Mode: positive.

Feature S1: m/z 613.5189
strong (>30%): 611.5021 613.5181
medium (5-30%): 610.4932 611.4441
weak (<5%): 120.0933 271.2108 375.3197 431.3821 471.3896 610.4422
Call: Ion formula probably C40H69O4+. This scan alone may not settle the call. Retention time: 14.1 min.

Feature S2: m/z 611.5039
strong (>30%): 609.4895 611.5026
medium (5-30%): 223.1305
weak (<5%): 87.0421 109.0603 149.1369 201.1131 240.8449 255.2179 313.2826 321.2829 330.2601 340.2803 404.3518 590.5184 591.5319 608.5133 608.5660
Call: Ion formula probably C40H67O4+. Retention time: 14.0 min.

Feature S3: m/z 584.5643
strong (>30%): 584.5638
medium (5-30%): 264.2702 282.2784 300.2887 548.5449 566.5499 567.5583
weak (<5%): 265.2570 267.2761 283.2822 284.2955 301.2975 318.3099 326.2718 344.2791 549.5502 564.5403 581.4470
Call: Peaks explained: 566.5499 C36H72NO3+, 300.2887 C18H38NO2+, 282.2784 C18H36NO+, 264.2702 C18H34N+. Likely formula C36H73NO4 ([M+H]+, ion C36H74NO4+). (p = 0.93). Retention time: 14.2 min.

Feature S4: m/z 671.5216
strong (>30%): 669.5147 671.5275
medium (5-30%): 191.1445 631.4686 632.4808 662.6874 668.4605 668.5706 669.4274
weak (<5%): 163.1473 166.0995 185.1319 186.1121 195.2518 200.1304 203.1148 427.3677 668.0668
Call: Unassigned. Retention time: 14.0 min.

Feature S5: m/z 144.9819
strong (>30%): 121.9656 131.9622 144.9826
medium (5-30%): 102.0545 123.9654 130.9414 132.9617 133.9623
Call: Reads as inorganic or metal-containing ion. (p = 0.80). Retention time: 14.3 min.

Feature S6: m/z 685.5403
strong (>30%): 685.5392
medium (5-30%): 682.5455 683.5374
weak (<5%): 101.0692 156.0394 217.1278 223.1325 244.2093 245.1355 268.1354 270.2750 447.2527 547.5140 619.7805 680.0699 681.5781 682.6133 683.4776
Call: Not annotated. Retention time: 14.0 min.

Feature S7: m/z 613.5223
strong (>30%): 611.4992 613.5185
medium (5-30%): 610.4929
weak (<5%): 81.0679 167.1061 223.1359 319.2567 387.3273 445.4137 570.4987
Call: Ion formula probably C40H69O4+. This scan alone may not settle the call. Retention time: 14.1 min.

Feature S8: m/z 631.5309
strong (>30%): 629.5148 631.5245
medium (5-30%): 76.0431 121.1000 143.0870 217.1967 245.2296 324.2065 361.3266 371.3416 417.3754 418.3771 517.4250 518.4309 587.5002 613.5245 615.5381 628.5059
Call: Assigned ions: 517.4250 C33H57O4+, 417.3754 C28H49O2+. Ion formula probably C40H71O5+. Retention time: 14.1 min.

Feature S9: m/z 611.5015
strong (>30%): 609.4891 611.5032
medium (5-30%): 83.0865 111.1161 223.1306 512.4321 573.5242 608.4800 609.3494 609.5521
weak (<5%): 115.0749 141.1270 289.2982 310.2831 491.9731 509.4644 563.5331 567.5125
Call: Low-mass fragments fit 111.1161 C8H15+, 83.0865 C6H11+. Retention time: 14.0 min.

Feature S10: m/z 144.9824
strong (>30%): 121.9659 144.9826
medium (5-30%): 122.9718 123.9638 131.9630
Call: Reads as inorganic or metal-containing ion. (p = 0.80). Retention time: 14.2 min.

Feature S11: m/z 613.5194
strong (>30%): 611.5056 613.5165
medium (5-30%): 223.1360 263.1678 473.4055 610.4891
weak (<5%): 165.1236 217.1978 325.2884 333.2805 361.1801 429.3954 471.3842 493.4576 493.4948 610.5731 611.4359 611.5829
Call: Peaks explained: 471.3842 C31H51O3+, 333.2805 C22H37O2+. Ion formula probably C40H69O4+. Retention time: 14.2 min.

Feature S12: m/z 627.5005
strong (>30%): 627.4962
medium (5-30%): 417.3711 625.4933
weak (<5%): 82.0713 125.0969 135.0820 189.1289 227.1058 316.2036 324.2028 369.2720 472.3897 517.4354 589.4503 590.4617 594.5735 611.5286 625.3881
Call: Fragment formulas: 417.3711 C28H49O2+, 227.1058 C15H15O2+, 125.0969 C8H13O+. Ion formula probably C40H67O5+. Retention time: 14.0 min.

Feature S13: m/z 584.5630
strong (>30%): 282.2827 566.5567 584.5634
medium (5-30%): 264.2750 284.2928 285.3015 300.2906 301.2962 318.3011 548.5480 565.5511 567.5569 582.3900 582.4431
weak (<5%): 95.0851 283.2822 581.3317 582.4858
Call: Ion formula C36H74NO4+; adduct and structure open. This scan alone may not settle the call. Retention time: 14.2 min.

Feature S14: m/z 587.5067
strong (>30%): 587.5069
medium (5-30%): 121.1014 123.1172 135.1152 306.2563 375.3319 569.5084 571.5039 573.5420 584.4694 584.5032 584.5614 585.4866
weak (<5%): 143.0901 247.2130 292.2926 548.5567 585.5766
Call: Fragment formulas: 123.1172 C9H15+, 121.1014 C9H13+. Ion formula probably C38H67O4+. Retention time: 14.1 min.

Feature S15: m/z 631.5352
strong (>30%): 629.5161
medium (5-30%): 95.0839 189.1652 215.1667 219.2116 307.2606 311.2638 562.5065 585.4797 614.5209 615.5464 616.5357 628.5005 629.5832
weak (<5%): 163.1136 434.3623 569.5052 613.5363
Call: Ion formula probably C40H71O5+. This scan alone may not settle the call. Retention time: 14.2 min.

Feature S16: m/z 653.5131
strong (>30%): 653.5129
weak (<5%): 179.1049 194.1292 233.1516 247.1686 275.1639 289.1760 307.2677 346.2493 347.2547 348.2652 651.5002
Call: Ion formula probably C40H70NaO5+. This ion alone may not settle the call. (p = 0.74). Retention time: 14.0 min.

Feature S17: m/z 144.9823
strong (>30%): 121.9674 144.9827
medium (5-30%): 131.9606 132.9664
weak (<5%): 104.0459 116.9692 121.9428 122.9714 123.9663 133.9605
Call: Reads as inorganic or metal-containing ion. (p = 0.80). Retention time: 14.2 min.

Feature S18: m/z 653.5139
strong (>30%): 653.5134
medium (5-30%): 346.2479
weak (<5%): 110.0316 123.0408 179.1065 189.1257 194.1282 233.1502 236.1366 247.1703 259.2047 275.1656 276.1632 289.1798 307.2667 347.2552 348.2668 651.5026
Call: Ion formula probably C40H70NaO5+. This ion alone may not settle the call. (p = 0.87). Retention time: 14.1 min.

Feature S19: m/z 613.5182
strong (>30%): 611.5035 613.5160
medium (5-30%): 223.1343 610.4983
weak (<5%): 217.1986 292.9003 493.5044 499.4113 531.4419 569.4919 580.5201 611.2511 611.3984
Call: Ion formula probably C40H69O4+. This scan alone may not settle the call. Retention time: 14.2 min.

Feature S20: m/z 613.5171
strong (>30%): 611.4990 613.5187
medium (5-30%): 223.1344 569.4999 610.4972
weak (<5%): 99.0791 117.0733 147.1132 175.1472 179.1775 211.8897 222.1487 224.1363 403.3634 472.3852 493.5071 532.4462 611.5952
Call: Ion formula probably C40H69O4+. This scan alone may not settle the call. Retention time: 14.2 min.

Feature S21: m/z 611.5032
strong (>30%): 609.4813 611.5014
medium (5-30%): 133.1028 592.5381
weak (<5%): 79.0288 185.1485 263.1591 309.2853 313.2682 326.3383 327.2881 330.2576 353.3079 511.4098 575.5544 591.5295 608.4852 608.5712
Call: Ion formula probably C38H68NaO4+. This ion alone may not settle the call. Retention time: 14.0 min.

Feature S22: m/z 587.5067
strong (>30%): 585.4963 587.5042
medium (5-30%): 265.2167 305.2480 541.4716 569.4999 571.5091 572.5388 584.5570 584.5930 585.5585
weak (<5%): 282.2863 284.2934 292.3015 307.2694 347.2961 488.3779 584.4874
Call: Ion formula probably C38H67O4+. This scan alone may not settle the call. Retention time: 14.1 min.

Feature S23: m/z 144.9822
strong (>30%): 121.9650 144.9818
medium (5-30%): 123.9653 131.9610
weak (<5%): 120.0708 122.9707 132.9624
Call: Reads as inorganic or metal-containing ion. (p = 0.80). Retention time: 14.2 min.

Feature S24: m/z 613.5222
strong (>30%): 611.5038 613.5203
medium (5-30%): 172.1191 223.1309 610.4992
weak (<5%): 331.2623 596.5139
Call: Ion formula probably C40H69O4+. Retention time: 14.1 min.

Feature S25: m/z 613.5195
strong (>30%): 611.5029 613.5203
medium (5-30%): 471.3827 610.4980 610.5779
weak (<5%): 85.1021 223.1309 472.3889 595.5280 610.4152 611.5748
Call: Ion formula probably C40H69O4+. This scan alone may not settle the call. Retention time: 14.2 min.

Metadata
Organism or sample type: Mus musculus
Mass spectrometer: maXis
Preparation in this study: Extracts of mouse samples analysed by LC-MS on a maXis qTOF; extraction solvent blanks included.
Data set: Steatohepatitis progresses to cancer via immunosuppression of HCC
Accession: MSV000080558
